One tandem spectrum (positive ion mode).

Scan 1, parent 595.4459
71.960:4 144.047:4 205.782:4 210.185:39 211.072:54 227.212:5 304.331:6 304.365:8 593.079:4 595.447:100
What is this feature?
Candidate ion formulas, none certain: C30H64N2O7P+, score 0.14. tR 7.2 min.

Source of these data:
Sample origin: Komagataella phaffii
MS platform: Q Exactive HF
Method: 2D HILIC-RP LC-MS/MS, positive mode, Q Exactive HF, data-dependent
Material: yeast cells lipid extract
Dataset: Komagataella phaffii lipids 2D RP HILIC
Keywords: yeast, RP, HILIC, lipids
